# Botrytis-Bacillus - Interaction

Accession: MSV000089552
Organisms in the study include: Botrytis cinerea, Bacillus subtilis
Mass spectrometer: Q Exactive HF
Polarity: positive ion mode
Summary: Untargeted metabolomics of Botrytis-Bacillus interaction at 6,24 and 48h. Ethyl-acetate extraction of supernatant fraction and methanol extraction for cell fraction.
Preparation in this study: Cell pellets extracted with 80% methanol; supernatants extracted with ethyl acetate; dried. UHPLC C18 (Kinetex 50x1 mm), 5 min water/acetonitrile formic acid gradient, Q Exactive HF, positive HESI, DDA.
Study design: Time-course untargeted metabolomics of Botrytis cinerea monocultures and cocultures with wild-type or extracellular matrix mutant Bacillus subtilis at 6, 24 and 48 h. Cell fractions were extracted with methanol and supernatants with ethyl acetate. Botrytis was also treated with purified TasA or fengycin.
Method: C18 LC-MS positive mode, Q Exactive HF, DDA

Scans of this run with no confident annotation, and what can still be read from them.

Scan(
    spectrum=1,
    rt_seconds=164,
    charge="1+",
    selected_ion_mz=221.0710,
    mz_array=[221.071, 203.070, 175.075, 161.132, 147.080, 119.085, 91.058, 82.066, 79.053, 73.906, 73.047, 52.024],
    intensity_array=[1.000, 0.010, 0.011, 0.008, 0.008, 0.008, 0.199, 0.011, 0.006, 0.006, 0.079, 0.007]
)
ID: Tentative composition C14H9N2O+.

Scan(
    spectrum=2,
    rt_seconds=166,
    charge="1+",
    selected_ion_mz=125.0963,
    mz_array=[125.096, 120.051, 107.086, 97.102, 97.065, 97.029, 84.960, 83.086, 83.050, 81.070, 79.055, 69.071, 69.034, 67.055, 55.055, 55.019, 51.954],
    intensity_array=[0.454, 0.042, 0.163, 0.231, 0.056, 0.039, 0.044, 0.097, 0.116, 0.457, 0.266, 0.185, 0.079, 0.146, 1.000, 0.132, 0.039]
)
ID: C8H13O+; most likely C8H12O as [M+H]+. No structure assigned. Confidence 0.78.
Peak assignments: 125.096 = C8H13O+ precursor; 107.086 = C8H11+ (loss of H2O); 97.102 = C7H13+ (loss of CO); 97.065 = C6H9O+ (loss of C2H4); 83.086 = C6H11+ (loss of C2H2O); 83.050 = C5H7O+ (loss of C3H6); 81.070 = C6H9+ (loss of C2H4O); 79.055 = C6H7+ (loss of C2H6O); 69.071 = C5H9+ (loss of C3H4O); 69.034 = C4H5O+ (loss of C4H8); 67.055 = C5H7+ (loss of C3H6O); 55.055 = C4H7+ (loss of C4H6O); 55.019 = C3H3O+ (loss of C5H10)

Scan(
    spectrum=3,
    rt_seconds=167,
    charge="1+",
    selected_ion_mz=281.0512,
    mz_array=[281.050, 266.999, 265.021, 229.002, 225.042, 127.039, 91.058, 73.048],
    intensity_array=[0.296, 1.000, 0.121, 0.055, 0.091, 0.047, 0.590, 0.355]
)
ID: Reads as siloxane background ion. Confidence 0.95.

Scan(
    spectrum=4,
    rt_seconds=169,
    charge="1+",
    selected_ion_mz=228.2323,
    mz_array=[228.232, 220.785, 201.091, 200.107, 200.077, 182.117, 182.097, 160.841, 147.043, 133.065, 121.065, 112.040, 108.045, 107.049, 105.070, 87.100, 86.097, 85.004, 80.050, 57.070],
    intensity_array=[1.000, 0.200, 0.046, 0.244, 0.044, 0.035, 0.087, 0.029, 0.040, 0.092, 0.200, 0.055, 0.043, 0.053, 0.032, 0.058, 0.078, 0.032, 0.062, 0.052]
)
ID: Ion formula C14H30NO+; adduct and structure open. This scan alone may not settle the call.

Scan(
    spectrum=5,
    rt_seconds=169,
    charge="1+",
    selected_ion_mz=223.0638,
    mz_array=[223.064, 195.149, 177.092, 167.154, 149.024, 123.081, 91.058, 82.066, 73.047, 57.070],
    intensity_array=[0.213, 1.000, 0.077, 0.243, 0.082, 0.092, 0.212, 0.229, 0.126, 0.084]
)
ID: Reads as siloxane background ion. This scan alone may not settle the call. Confidence 0.93.

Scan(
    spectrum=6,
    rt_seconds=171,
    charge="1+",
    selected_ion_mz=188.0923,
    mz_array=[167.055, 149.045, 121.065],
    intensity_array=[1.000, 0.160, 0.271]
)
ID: Reads as siloxane background ion. Confidence 0.95.

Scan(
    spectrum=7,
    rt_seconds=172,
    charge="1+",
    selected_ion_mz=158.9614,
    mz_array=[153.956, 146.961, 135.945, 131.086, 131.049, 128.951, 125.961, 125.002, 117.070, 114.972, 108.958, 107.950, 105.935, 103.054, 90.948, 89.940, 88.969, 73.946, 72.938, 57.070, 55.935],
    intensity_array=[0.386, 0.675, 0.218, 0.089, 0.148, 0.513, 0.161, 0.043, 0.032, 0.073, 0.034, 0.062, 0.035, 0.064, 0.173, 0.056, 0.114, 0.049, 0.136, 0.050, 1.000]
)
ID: Reads as inorganic or metal-containing ion. Confidence 0.80.

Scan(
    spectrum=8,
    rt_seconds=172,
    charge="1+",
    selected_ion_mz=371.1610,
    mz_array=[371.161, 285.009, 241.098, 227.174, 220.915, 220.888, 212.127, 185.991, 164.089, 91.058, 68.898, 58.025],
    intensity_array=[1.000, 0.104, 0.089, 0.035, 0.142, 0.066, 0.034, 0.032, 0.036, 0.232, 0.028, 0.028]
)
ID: Reads as metal adduct ion. This scan alone may not settle the call. Confidence 0.86.

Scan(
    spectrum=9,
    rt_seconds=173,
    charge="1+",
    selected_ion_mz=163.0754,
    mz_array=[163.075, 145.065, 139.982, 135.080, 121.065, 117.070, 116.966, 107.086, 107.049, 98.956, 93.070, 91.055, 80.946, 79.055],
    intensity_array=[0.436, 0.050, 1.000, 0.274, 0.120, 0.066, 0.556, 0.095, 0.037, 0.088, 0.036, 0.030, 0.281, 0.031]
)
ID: Ion formula C10H11O2+; adduct and structure open. This scan alone may not settle the call. Much of the strong signal is not assigned to this ion.

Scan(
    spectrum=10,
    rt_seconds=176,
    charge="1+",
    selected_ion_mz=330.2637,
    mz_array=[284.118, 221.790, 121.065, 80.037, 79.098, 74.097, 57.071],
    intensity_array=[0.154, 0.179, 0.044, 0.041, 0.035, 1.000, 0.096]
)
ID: Tentative composition C18H36NO4+. Confidence 0.73.
Peak assignments: 121.065 = C8H9O+; 74.097 = C4H12N+; 57.071 = C4H9+

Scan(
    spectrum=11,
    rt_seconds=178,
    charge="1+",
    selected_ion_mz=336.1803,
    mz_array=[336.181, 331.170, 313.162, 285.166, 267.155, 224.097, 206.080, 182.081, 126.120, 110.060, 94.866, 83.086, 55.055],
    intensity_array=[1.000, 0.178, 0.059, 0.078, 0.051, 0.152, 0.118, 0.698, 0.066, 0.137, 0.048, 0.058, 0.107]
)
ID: Fragments with one fitting formula: 110.060 C6H8NO+. Ranked ion formulas (unconfirmed): C18H26NO5+ (score 0.10, explains 29%).

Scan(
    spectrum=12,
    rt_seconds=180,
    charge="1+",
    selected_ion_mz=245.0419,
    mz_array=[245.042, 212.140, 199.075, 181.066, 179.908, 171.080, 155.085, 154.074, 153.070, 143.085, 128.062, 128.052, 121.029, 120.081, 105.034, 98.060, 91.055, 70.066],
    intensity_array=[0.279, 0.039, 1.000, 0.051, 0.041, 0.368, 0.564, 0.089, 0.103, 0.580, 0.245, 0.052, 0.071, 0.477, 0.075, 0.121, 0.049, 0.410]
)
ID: Fragments with one fitting formula: 98.060 C5H8NO+.

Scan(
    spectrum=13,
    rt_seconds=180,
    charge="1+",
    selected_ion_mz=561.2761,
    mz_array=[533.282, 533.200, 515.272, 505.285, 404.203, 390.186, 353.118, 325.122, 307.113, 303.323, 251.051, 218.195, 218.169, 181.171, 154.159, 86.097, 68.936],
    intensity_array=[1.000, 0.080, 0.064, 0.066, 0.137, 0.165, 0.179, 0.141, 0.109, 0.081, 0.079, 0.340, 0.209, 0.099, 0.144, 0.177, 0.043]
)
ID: Precursor loses CO to 533.282. Fragments with one fitting formula: 86.097 C5H12N+.

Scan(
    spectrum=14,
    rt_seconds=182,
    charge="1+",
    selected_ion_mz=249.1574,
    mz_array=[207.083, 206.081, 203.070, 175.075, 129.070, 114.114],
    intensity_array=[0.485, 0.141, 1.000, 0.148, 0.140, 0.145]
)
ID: Ion formula C12H22N2NaO2+; adduct and structure open. Another ion of the same compound would help confirm this.

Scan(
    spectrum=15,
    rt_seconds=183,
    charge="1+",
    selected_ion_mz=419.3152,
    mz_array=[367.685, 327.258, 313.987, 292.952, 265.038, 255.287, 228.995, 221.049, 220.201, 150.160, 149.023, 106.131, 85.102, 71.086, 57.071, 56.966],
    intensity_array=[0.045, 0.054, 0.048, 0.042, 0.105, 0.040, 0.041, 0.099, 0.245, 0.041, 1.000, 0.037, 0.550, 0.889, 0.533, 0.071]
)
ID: C26H43O4+; most likely C26H42O4 as [M+H]+. No structure assigned. Confidence 0.95.
Peak assignments: 149.023 = C8H5O3+; 85.102 = C6H13+; 71.086 = C5H11+; 57.071 = C4H9+
Possible structures for C26H42O4 [M+H]+ (probability): Diisononyl phthalate, CC(C)CCCCCCOC(=O)c1ccccc1C(=O)OCCCCCCC(C)C, p=0.30; Bis(3,5,5-trimethylhexyl) phthalate, CC(CCOC(=O)c1ccccc1C(=O)OCCC(C)CC(C)(C)C)CC(C)(C)C, p=0.05; bis(2,4-dimethylheptyl) benzene-1,2-dicarboxylate, CCCC(C)CC(C)COC(=O)c1ccccc1C(=O)OCC(C)CC(C)CCC, p=0.03; not listed, p=0.62
